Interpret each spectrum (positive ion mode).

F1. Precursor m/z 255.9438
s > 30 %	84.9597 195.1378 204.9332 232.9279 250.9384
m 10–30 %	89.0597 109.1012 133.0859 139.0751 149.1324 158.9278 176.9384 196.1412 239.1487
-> Reads as inorganic or metal-containing ion. This scan alone may not settle the call. Confidence 0.78. Eluted at 4.6 min.

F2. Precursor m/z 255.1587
s > 30 %	195.1378 [C12H19O2+ loss of C2H4O2]
m 10–30 %	109.1011 [C8H13+ loss of C6H10O4] 139.0753 [C8H11O2+ loss of C6H12O2] 149.1324 [C11H17+ loss of C3H6O4] 151.1480 [C11H19+ loss of C3H4O4] 232.9279
w ≤ 10 %	57.0703 [C4H9+ loss of C10H14O4] 84.9597 137.0960 [C9H13O+ loss of C5H10O3] 167.1430 [C11H19O+ loss of C3H4O3] 196.1411 204.9331 250.9385 255.1585 [C14H23O4+ precursor]
-> Ion C14H23O4+, likely [M+H]+ of C14H22O4; structure open. Confidence 0.89. Eluted at 4.7 min.

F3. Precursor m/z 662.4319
s > 30 %	143.1066 [C8H15O2+]
m 10–30 %	89.0597 [C4H9O2+] 133.0858
w ≤ 10 %	71.0857 87.0441 99.0804 144.1100 177.1121 187.1327
-> Likely CCCCCC(=O)OCCOCCOCCOCCOCCOCCOCCOCCOCCOCCOCCOCCO (C30H60O14, [M+NH4]+). Likely class: Fatty Acyls. Confidence 0.74. Eluted at 4.6 min.
Candidates for C30H60O14 [M+NH4]+, with the chance of each: CCCCCC(=O)OCCOCCOCCOCCOCCOCCOCCOCCOCCOCCOCCOCCO: 74% | other: 26%

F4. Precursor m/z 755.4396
s > 30 %	79.0544 [C6H7+] 81.0338 [C5H5O+] 87.0441 [C4H7O2+] 89.0596 [C4H9O2+] 133.0858 171.1384 [C10H19O2+] 755.4393 [C34H68NaO16+ precursor]
m 10–30 %	73.0285 [C3H5O2+] 83.0493 [C5H7O+] 91.0542 [C7H7+] 93.0699 [C7H9+] 95.0490 [C6H7O+] 105.0698 [C8H9+]
w ≤ 10 %	95.0854 [C7H11+]
-> Ion C34H68NaO16+, likely [M+Na]+ of C34H68O16; structure open. Another ion of the same compound would help confirm this. Confidence 0.83. Eluted at 4.7 min.

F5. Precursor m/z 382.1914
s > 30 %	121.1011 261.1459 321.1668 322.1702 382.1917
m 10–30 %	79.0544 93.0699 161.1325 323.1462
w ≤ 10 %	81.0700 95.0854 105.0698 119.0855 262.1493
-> Ion C18H30NaO7+, likely [M+Na]+ of C18H30O7; structure open. What was isolated is the M+1 isotope of that ion. Confidence 0.93. Eluted at 4.8 min.

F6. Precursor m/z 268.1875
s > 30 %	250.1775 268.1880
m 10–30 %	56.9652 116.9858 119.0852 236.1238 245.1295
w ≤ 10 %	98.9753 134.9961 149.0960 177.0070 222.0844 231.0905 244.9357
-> Composition C13H27NNaO3+; not identified further. Another ion of the same compound would help confirm this. Eluted at 4.7 min.

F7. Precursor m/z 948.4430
s > 30 %	79.0544 [C6H7+] 81.0336 [C5H5O+] 83.0492 [C5H7O+] 89.0597 [C4H9O2+] 133.0856
m 10–30 %	81.0701 [C6H9+] 87.0440 [C4H7O2+] 91.0543 [C7H7+] 93.0700 [C7H9+] 95.0492 [C6H7O+] 97.0648 [C6H9O+] 105.0698 [C8H9+] 131.0851 [C10H11+] 429.1196 [C22H21O9+]
-> Ion C44H70NO21+, likely [M+NH4]+ of C44H66O21; structure open. This scan alone may not settle the call. Confidence 0.72. Eluted at 4.7 min.

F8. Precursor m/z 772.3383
s > 30 %	89.0597 [C4H9O2+] 133.0858 193.0494 [C10H9O4+] 385.0916 [C20H17O8+] 429.1177
m 10–30 %	237.0756 [C12H13O5+] 386.0946 473.1437
w ≤ 10 %	81.0337 [C5H5O+] 87.0441 [C4H7O2+] 149.0233 [C8H5O3+] 177.1120 [C8H17O4+] 281.1009 [C14H17O6+] 341.0652 [C18H13O7+]
-> Ion formula probably C36H54NO17+. Confidence 0.59. Eluted at 4.7 min.
Candidates for C36H50O17 [M+NH4]+, with the chance of each: O=C(OCCOCCOCCOCCO)c1ccc(C(=O)OCCOCCOC(=O)c2ccc(C(=O)OCCOCCOCCOCCO)cc2)cc1 (in silico): 10% | other: 90%

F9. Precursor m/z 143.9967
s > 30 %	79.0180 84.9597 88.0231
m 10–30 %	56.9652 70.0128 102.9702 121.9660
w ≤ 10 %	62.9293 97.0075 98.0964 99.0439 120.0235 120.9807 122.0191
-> Fragments with one fitting formula: 79.0180 C5H3O+. Eluted at 4.7 min.

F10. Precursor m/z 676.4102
s > 30 %	89.0597 [C4H9O2+] 133.0858 143.1067 [C8H15O2+]
m 10–30 %	87.0441 [C4H7O2+] 103.0389 [C4H7O3+] 177.1122 [C8H17O4+]
w ≤ 10 %	71.0858 73.0287 [C3H5O2+] 73.0650 [C4H9O+] 79.0544 102.0674 131.0703 [C6H11O3+] 134.0823 447.3469
-> Likely CCCCCC(=O)OCCOCCOCCOCCOCCOCCOCCOCCOCCOCCOCCOCC(=O)O (C30H58O15, [M+NH4]+). Likely class: Carboxylic acids and derivatives. Confidence 0.72. Eluted at 4.7 min.
Candidates for C30H58O15 [M+NH4]+, with the chance of each: CCCCCC(=O)OCCOCCOCCOCCOCCOCCOCCOCCOCCOCCOCCOCC(=O)O: 72% | other: 28%

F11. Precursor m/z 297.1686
s > 30 %	93.0699 [C7H9+] 105.0699 [C8H9+ loss of C8H16O5] 107.0855 [C8H11+ loss of C8H14O5] 119.0855 [C9H11+ loss of C7H14O5] 131.0854 [C10H11+ loss of C6H14O5] 135.1167 [C10H15+ loss of C6H10O5] 159.1168 [C12H15+ loss of C4H10O5] 177.1273 [C12H17O+ loss of C4H8O4] 232.9281 237.1490 [C14H21O3+ loss of C2H4O2] 250.9384 297.1674 [C16H25O5+ precursor]
m 10–30 %	91.0542 [C7H7+] 195.1377 [C12H19O2+ loss of C4H6O3]
-> Ion formula probably C16H25O5+. Another ion of the same compound would help confirm this. Confidence 0.55. Eluted at 4.7 min.

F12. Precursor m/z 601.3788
s > 30 %	89.0597 [C4H9O2+] 143.1066 [C8H15O2+]
m 10–30 %	133.0858 213.1485 [C12H21O3+]
w ≤ 10 %	71.0858 73.0286 81.0699 87.0441 [C4H7O2+] 99.0804 129.0545 144.1100 157.1220 177.1123 [C8H17O4+] 214.1519
-> Ion formula probably C28H57O13+. Confidence 0.79. Eluted at 4.6 min.

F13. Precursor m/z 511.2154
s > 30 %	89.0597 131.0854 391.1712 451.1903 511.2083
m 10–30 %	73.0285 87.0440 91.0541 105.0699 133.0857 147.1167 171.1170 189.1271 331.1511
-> Neutral losses: C6H12O6 to 331.1511. Fragments with one fitting formula: 171.1170 C13H15+, 147.1167 C11H15+, 131.0854 C10H11+, 105.0699 C8H9+, 91.0541 C7H7+, 89.0597 C4H9O2+, 87.0440 C4H7O2+, 73.0285 C3H5O2+. Eluted at 4.6 min.

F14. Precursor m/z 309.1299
s > 30 %	249.1095 [C12H18NaO4+ loss of C2H4O2] 309.1303 [C14H22NaO6+ precursor]
m 10–30 %	79.0544 [C6H7+] 107.0855 [C8H11+] 125.0961 [C8H13O+ loss of C6H9NaO5]
w ≤ 10 %	57.0339 [C3H5O+] 57.0703 [C4H9+] 81.0699 [C6H9+] 84.9597 93.0699 [C7H9+] 171.1381 [C10H19O2+ loss of C4H3NaO4] 189.0884 [C10H14NaO2+ loss of C4H8O4] 268.9209 286.9324
-> Ion formula probably C14H22NaO6+. Confidence 0.56. Eluted at 4.6 min.

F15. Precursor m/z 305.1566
s > 30 %	149.0961 [C10H13O+ loss of C2H13NaO6] 305.1557 [C12H26NaO7+ precursor]
m 10–30 %	113.0596 [C6H9O2+ loss of C6H17NaO5]
w ≤ 10 %	81.0699 [C6H9+] 95.0854 [C7H11+] 107.0855 [C8H11+ loss of C4H15NaO7] 109.1012 [C8H13+ loss of C4H13NaO7] 114.0627 125.0961 [C8H13O+ loss of C4H13NaO6] 129.0181 [C5H5O4+ loss of C7H21NaO3] 149.1325 167.1432 [C11H19O+ loss of CH7NaO6] 225.1853 227.1639
-> Likely Hexaethylene glycol, OCCOCCOCCOCCOCCOCCO (C12H26O7, [M+Na]+). Another ion of the same compound would help confirm this. Confidence 0.80. Eluted at 4.7 min.

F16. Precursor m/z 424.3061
s > 30 %	335.2365 [C24H31O+ loss of H11NO4] 353.2474 [C24H33O2+ loss of H9NO3] 371.2574 [C24H35O3+ loss of 2 H2O + NH3] 389.2684 [C24H37O4+ loss of H2O + NH3]
m 10–30 %	89.0597 101.0598 [C5H9O2+] 243.1375 245.1532 271.1685 307.2409 [C23H31+ loss of CH11NO5] 354.2507 365.1558 370.2455
w ≤ 10 %	253.1584
-> Tentatively 7-Ketodeoxycholic acid, CC(CCC(=O)O)C1CCC2C3C(=O)CC4CC(O)CCC4(C)C3CC(O)C12C (C24H38O5, [M+NH4]+). Likely class: Steroids and steroid derivatives. Confidence 0.63. Eluted at 4.6 min.
Candidates for C24H38O5 [M+NH4]+, with the chance of each: 7-Ketodeoxycholic acid, CC(CCC(=O)O)C1CCC2C3C(=O)CC4CC(O)CCC4(C)C3CC(O)C12C: 63% | other: 37%

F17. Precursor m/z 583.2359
s > 30 %	89.0597 [C4H9O2+] 95.0491 [C6H7O+] 143.0855 [C11H11+] 201.1272 [C14H17O+] 463.1936 523.2142 [C24H36NaO11+ loss of C2H4O2] 583.2353 [C26H40NaO13+ precursor]
m 10–30 %	117.0698 [C9H9+] 131.0854 [C10H11+] 133.0858 159.1167 [C12H15+] 183.1167 [C14H15+] 343.1520 [C18H24NaO5+] 403.1728 [C20H28NaO7+ loss of C6H12O6]
-> Ion formula probably C26H40NaO13+. Confidence 0.74. Eluted at 4.7 min.

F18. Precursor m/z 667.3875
s > 30 %	667.3876 [C30H60NaO14+ precursor]
m 10–30 %	89.0597 [C4H9O2+] 133.0859
w ≤ 10 %	67.0546 [C5H7+] 73.0287 [C3H5O2+] 79.0544 [C6H7+] 87.0440 [C4H7O2+] 103.0388 [C4H7O3+] 105.0697 [C8H9+] 113.0593 [C6H9O2+] 131.0700 [C6H11O3+] 171.1376 [C10H19O2+] 177.1120 [C8H17O4+] 551.3043 [C24H48NaO12+ loss of C6H12O2]
-> Tentatively CCCCCC(=O)OCCOCCOCCOCCOCCOCCOCCOCCOCCOCCOCCOCCO (C30H60O14, [M+Na]+). Likely class: Fatty Acyls. Another ion of the same compound would help confirm this. Confidence 0.70. Eluted at 4.6 min.

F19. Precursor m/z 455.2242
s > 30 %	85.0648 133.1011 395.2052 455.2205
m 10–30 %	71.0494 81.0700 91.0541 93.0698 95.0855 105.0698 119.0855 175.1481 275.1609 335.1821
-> Neutral losses: C6H12O6 to 275.1609. Fragments with one fitting formula: 119.0855 C9H11+, 105.0698 C8H9+, 95.0855 C7H11+, 93.0698 C7H9+, 91.0541 C7H7+, 85.0648 C5H9O+, 81.0700 C6H9+, 71.0494 C4H7O+. Candidate ion formulas, none certain: C21H36NaO9+ 0.20. Eluted at 4.7 min.

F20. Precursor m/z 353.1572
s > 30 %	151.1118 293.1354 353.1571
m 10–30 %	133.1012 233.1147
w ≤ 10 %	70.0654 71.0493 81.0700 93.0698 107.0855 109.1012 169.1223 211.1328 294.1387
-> Neutral losses: C2H4O2 to 293.1354. Fragments with one fitting formula: 169.1223 C10H17O2+, 151.1118 C10H15O+, 109.1012 C8H13+, 107.0855 C8H11+, 93.0698 C7H9+, 81.0700 C6H9+, 71.0493 C4H7O+, 70.0654 C4H8N+. Eluted at 4.6 min.

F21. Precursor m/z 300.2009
s > 30 %	89.0597 [C4H9O2+] 133.0858 283.1745 [C12H27O7+ loss of NH3]
m 10–30 %	67.0544 [C5H7+] 79.0543 [C6H7+] 81.0699 [C6H9+] 93.0698 [C7H9+] 95.0855 [C7H11+] 116.9857 121.1010 [C9H13+ loss of C3H17NO7] 177.1121
w ≤ 10 %	98.9753 119.0854 [C9H11+ loss of C3H19NO7] 134.9964
-> Ion formula probably C12H30NO7+. Confidence 0.69. Eluted at 4.7 min.
Candidates for C12H26O7 [M+NH4]+, with the chance of each: Hexaethylene glycol, OCCOCCOCCOCCOCCOCCO: 25% | other: 75%

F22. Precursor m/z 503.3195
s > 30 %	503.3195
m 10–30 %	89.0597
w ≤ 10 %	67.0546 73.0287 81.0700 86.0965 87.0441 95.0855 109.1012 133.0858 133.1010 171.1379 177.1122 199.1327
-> Fragments with one fitting formula: 109.1012 C8H13+, 95.0855 C7H11+, 89.0597 C4H9O2+, 87.0441 C4H7O2+, 86.0965 C5H12N+, 81.0700 C6H9+, 73.0287 C3H5O2+, 67.0546 C5H7+. Eluted at 4.6 min.

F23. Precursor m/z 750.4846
s > 30 %	143.1066 [C8H15O2+]
m 10–30 %	89.0597 [C4H9O2+] 133.0858
w ≤ 10 %	71.0858 87.0441 [C4H7O2+] 99.0804 131.0704 144.1099 177.1121 187.1327
-> Ion C34H72NO16+, likely [M+NH4]+ of C34H68O16; structure open. Confidence 0.89. Eluted at 4.7 min.
Candidates for C34H68O16 [M+NH4]+, with the chance of each: CCCCCC(=O)OCCOCCOCCOCCOCCOCCOCCOCCOCCOCCOCCOCCOCCOCCO (in silico): 20% | other: 80%

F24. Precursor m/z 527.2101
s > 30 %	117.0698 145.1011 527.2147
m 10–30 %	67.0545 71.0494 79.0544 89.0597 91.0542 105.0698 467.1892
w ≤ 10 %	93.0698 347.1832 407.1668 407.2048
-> Neutral losses: C2H4O2 to 467.1892. Fragments with one fitting formula: 145.1011 C11H13+, 117.0698 C9H9+, 105.0698 C8H9+, 93.0698 C7H9+, 91.0542 C7H7+, 89.0597 C4H9O2+, 79.0544 C6H7+, 71.0494 C4H7O+, 67.0545 C5H7+. Candidate ion formulas, none certain: C23H36NaO12+ 0.22; C29H35O7S+ 0.11. Eluted at 4.7 min.

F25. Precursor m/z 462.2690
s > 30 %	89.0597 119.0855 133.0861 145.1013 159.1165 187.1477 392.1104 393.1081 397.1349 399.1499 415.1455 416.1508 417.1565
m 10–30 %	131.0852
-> Fragments with one fitting formula: 159.1165 C12H15+, 145.1013 C11H13+, 131.0852 C10H11+, 119.0855 C9H11+, 89.0597 C4H9O2+. Eluted at 4.8 min.

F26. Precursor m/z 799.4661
s > 30 %	79.0543 [C6H7+] 81.0336 [C5H5O+] 81.0700 [C6H9+] 83.0493 [C5H7O+] 87.0441 [C4H7O2+] 89.0597 [C4H9O2+] 91.0538 [C7H7+] 95.0491 [C6H7O+] 95.0854 [C7H11+] 119.0853 [C9H11+] 131.0853 [C10H11+] 133.0857 171.1380 [C10H19O2+] 799.4630 [C36H72NaO17+ precursor]
-> Ion C36H72NaO17+, likely [M+Na]+ of C36H72O17; structure open. Another ion of the same compound would help confirm this. Confidence 0.85. Eluted at 4.7 min.

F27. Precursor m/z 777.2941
s > 30 %	79.0542 [C6H7+] 81.0336 [C5H5O+] 87.0442 [C4H7O2+] 89.0597 [C4H9O2+] 133.0856 193.0499 [C10H9O4+] 213.1483 [C12H21O3+]
m 10–30 %	73.0286 [C3H5O2+] 81.0700 [C6H9+] 83.0491 [C5H7O+] 91.0541 [C7H7+] 105.0698 [C8H9+] 237.0755 [C12H13O5+] 777.2924 [C36H50NaO17+ precursor]
-> Ion formula probably C36H50NaO17+. Another ion of the same compound would help confirm this. Confidence 0.73. Eluted at 4.7 min.

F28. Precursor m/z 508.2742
s > 30 %	83.0492 [C5H7O+] 191.1431 [C13H19O+]
m 10–30 %	89.0597 [C4H9O2+] 95.0854 [C7H11+] 131.0855 [C10H11+] 133.0859 145.1010 [C11H13+] 147.1167 [C11H15+] 173.1323 [C13H17+]
w ≤ 10 %	81.0699 [C6H9+] 87.0441 [C4H7O2+] 93.0699 [C7H9+] 119.0855 [C9H11+] 143.0703 [C7H11O3+]
-> Ion C23H42NO11+, likely [M+NH4]+ of C23H38O11; structure open. Confidence 0.90. Eluted at 4.6 min.

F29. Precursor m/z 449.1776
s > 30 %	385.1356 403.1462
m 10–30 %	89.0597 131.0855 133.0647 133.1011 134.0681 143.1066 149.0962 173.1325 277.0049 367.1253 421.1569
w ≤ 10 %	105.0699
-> Fragments with one fitting formula: 173.1325 C13H17+, 149.0962 C10H13O+, 143.1066 C8H15O2+, 131.0855 C10H11+, 105.0699 C8H9+, 89.0597 C4H9O2+. Candidate ion formulas, none certain: C18H29N2O11+ 0.11. Eluted at 4.8 min.

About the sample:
Sample origin: Homo sapiens
Instrument: Q Exactive
Study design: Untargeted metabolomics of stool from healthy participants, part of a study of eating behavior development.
Method: C18 RP-UHPLC, Q Exactive, positive mode
Material: stool
Clinical group: healthy
Extract: ethanol-water (9:1)
Dataset: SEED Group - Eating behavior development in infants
